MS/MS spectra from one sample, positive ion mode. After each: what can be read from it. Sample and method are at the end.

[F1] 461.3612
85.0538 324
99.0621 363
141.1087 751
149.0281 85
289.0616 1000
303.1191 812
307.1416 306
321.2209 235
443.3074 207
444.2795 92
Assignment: Ion formula probably C29H49O4+. This scan alone may not settle the call. Some main peaks are unassigned, so the spectrum may be mixed. Retention 996 s.

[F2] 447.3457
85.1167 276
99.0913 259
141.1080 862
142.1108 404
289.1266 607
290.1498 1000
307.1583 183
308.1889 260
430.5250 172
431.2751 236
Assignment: Ion formula probably C28H47O4+. This scan alone may not settle the call. Some main peaks are unassigned, so the spectrum may be mixed. Retention 997 s.

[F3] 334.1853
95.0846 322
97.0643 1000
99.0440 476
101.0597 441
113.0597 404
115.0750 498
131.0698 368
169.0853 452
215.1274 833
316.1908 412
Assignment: Ion formula probably C15H28NO7+. This spectrum alone may not be enough to confirm it. Estimated probability 0.82. Retention 999 s.
Assigned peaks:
  215.1274: C11H19O4+
  169.0853: C9H13O3+
  131.0698: C6H11O3+
  115.0750: C6H11O2+
  113.0597: C6H9O2+
  101.0597: C5H9O2+
  99.0440: C5H7O2+
  97.0643: C6H9O+
  95.0846: C7H11+

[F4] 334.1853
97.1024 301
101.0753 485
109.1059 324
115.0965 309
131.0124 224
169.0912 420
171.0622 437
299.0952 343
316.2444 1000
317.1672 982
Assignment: Fragments with one fitting formula: 115.0965 C4H11N4+. Retention 1000 s.

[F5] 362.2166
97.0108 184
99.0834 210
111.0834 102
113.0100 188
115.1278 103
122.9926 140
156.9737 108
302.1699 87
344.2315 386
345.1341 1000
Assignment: Composition C17H32NO7+; not identified further. This scan alone may not settle the call. Retention 1001 s.

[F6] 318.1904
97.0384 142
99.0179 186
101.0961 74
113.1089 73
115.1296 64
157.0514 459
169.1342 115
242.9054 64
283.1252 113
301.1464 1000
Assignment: Composition C15H28NO6+; not identified further. This scan alone may not settle the call. Retention 1002 s.

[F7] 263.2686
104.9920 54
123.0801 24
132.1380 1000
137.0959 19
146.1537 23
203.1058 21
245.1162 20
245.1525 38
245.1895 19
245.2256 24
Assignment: Ion formula probably C14H35N2O2+. Estimated probability 0.74. Retention 1002 s.
Assigned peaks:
  132.1380: C7H18NO+

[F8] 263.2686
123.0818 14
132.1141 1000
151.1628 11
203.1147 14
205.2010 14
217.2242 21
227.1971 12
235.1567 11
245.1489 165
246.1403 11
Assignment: Ion formula probably C14H35N2O2+. This scan alone may not settle the call. Estimated probability 0.73. Retention 1003 s.

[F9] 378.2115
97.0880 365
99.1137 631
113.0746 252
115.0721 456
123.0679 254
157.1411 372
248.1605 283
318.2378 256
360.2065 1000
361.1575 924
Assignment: No annotation. Retention 1005 s.

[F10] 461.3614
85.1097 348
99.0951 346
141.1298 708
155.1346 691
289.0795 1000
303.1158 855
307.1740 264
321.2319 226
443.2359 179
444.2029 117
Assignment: Ion formula probably C29H49O4+. This scan alone may not settle the call. Some main peaks are unassigned, so the spectrum may be mixed. Retention 1006 s.

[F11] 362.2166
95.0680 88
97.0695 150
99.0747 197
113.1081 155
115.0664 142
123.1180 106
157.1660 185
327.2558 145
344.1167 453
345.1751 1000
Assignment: Composition C17H32NO7+; not identified further. This scan alone may not settle the call. Retention 1009 s.

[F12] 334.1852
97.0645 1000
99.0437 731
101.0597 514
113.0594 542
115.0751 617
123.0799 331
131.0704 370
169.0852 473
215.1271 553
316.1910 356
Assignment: Ion formula probably C15H28NO7+. This spectrum alone may not be enough to confirm it. Estimated probability 0.82. Retention 1009 s.
Assigned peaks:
  215.1271: C11H19O4+
  169.0852: C9H13O3+
  131.0704: C6H11O3+
  123.0799: C8H11O+
  115.0751: C6H11O2+
  113.0594: C6H9O2+
  101.0597: C5H9O2+
  99.0437: C5H7O2+
  97.0645: C6H9O+

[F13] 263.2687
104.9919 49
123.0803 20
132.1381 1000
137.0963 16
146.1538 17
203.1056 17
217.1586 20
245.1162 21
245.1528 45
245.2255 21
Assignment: Ion formula probably C14H35N2O2+. Estimated probability 0.74. Retention 1010 s.
Assigned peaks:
  132.1381: C7H18NO+

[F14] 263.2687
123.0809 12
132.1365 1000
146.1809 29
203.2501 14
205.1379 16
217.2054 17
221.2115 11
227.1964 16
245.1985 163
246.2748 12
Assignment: Ion formula probably C14H35N2O2+. This scan alone may not settle the call. Some main peaks are unassigned, so the spectrum may be mixed. Retention 1011 s.

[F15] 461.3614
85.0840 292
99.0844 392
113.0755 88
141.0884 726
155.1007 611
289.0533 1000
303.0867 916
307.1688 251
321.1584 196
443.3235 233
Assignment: Ion formula probably C29H49O4+. This scan alone may not settle the call. Some main peaks are unassigned, so the spectrum may be mixed. Retention 1015 s.

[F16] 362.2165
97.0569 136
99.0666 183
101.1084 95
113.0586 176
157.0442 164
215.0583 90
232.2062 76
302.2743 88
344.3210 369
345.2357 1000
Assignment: Composition C17H32NO7+; not identified further. This scan alone may not settle the call. Retention 1018 s.

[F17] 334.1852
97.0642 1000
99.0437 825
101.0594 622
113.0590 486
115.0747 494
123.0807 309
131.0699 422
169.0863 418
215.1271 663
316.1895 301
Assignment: Ion formula probably C15H28NO7+. This spectrum alone may not be enough to confirm it. Estimated probability 0.82. Retention 1018 s.
Assigned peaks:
  215.1271: C11H19O4+
  169.0863: C9H13O3+
  131.0699: C6H11O3+
  123.0807: C8H11O+
  115.0747: C6H11O2+
  113.0590: C6H9O2+
  101.0594: C5H9O2+
  99.0437: C5H7O2+
  97.0642: C6H9O+

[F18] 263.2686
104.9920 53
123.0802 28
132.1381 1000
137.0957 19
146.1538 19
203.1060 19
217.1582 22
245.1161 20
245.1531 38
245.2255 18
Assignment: Ion formula probably C14H35N2O2+. Estimated probability 0.74. Retention 1019 s.
Assigned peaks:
  132.1381: C7H18NO+

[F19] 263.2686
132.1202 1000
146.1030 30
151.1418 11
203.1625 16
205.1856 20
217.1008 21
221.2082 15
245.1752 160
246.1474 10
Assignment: Ion formula probably C14H35N2O2+. This scan alone may not settle the call. Some main peaks are unassigned, so the spectrum may be mixed. Retention 1020 s.

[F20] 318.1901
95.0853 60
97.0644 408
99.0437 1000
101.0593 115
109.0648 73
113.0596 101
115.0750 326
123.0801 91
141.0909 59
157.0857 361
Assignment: C15H28NO6+; most likely C15H24O6 as [M+NH4]+. No structure assigned. Estimated probability 0.87. Retention 1020 s.
Ranked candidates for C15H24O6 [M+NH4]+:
  CC=COC1C(C2COC(C)(C)O2)OC2OC(C)(C)OC21, p=11%
  not listed, p=89%
Assigned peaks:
  157.0857: C8H13O3+
  141.0909: C8H13O2+
  123.0801: C8H11O+
  115.0750: C6H11O2+
  113.0596: C6H9O2+
  109.0648: C7H9O+
  101.0593: C5H9O2+
  99.0437: C5H7O2+
  97.0644: C6H9O+
  95.0853: C7H11+

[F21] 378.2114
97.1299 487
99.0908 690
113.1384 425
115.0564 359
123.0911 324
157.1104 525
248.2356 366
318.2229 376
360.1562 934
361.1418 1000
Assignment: Fragments with one fitting formula: 123.0911 C7H11N2+, 99.0908 C5H11N2+. Retention 1023 s.

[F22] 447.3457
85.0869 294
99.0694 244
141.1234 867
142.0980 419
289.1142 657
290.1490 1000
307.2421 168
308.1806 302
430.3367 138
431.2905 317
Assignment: Ion formula probably C28H47O4+. Some main peaks are unassigned, so the spectrum may be mixed. Retention 1024 s.

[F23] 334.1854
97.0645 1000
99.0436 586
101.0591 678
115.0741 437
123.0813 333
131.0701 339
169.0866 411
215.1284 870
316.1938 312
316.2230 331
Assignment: Ion formula probably C15H28NO7+. This spectrum alone may not be enough to confirm it. Estimated probability 0.82. Retention 1028 s.
Assigned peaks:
  215.1284: C11H19O4+
  169.0866: C9H13O3+
  131.0701: C6H11O3+
  123.0813: C8H11O+
  115.0741: C6H11O2+
  101.0591: C5H9O2+
  99.0436: C5H7O2+
  97.0645: C6H9O+

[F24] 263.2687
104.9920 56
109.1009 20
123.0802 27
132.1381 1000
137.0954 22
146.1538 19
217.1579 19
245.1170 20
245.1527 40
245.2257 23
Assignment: Ion formula probably C14H35N2O2+. Estimated probability 0.74. Retention 1029 s.
Assigned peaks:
  132.1381: C7H18NO+

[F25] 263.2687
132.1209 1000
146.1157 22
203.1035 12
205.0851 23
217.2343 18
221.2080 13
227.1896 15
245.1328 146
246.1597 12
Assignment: Ion formula probably C14H35N2O2+. This scan alone may not settle the call. Some main peaks are unassigned, so the spectrum may be mixed. Retention 1029 s.

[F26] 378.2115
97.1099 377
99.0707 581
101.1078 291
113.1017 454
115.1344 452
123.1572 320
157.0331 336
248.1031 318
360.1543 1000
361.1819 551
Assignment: Fragments with one fitting formula: 101.1078 C5H13N2+. Retention 1032 s.

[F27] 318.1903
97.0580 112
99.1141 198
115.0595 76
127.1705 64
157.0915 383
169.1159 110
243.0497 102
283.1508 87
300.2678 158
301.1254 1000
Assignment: Composition C15H28NO6+; not identified further. This scan alone may not settle the call. Some main peaks are unassigned, so the spectrum may be mixed. Retention 1034 s.

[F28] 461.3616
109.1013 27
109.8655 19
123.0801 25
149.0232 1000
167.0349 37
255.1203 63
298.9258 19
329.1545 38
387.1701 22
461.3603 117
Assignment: C29H49O4+; most likely C29H48O4 as [M+H]+. No structure assigned. This scan alone may not settle the call. Estimated probability 0.91. Retention 1034 s.
Ranked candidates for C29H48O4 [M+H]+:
  1-O-decyl 2-O-undecyl benzene-1,2-dicarboxylate, CCCCCCCCCCCOC(=O)c1ccccc1C(=O)OCCCCCCCCCC, p=21%
  2-henicosoxycarbonylbenzoic acid, CCCCCCCCCCCCCCCCCCCCCOC(=O)c1ccccc1C(=O)O, p=10%
  not listed, p=69%
Assigned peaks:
  461.3603: C29H49O4+ (precursor)
  149.0232: C8H5O3+

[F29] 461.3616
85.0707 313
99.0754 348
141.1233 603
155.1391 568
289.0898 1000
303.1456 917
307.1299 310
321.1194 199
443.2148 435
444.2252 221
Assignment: Composition C29H49O4+; not identified further. This scan alone may not settle the call. Some main peaks are unassigned, so the spectrum may be mixed. Retention 1035 s.

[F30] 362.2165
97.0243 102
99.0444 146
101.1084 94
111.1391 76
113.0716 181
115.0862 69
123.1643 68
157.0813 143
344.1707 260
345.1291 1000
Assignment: Composition C17H32NO7+; not identified further. This scan alone may not settle the call. Retention 1037 s.

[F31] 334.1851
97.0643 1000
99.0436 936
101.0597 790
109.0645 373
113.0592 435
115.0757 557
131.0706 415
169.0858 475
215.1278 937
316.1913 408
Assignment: Ion formula probably C15H28NO7+. This spectrum alone may not be enough to confirm it. Estimated probability 0.82. Retention 1037 s.
Assigned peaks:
  215.1278: C11H19O4+
  169.0858: C9H13O3+
  131.0706: C6H11O3+
  115.0757: C6H11O2+
  113.0592: C6H9O2+
  109.0645: C7H9O+
  101.0597: C5H9O2+
  99.0436: C5H7O2+
  97.0643: C6H9O+

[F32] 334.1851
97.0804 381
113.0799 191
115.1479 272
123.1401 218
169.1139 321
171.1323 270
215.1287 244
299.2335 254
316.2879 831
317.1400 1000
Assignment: Fragments with one fitting formula: 115.1479 C8H19+. Retention 1038 s.

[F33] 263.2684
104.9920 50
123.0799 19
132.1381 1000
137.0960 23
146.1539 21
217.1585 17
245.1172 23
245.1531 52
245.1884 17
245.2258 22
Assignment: Ion formula probably C14H35N2O2+. Estimated probability 0.74. Retention 1039 s.
Assigned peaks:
  132.1381: C7H18NO+

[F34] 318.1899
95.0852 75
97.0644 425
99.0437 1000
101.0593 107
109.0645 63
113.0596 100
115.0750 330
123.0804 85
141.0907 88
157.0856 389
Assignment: C15H28NO6+; most likely C15H24O6 as [M+NH4]+. No structure assigned. Estimated probability 0.87. Retention 1043 s.
Ranked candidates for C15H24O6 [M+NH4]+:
  CC=COC1C(C2COC(C)(C)O2)OC2OC(C)(C)OC21, p=11%
  not listed, p=89%
Assigned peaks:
  157.0856: C8H13O3+
  141.0907: C8H13O2+
  123.0804: C8H11O+
  115.0750: C6H11O2+
  113.0596: C6H9O2+
  109.0645: C7H9O+
  101.0593: C5H9O2+
  99.0437: C5H7O2+
  97.0644: C6H9O+
  95.0852: C7H11+

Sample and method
MS platform: LTQ Velos ETD
Method: LC-MS/MS lipidomics positive mode
Run type: blank
Title: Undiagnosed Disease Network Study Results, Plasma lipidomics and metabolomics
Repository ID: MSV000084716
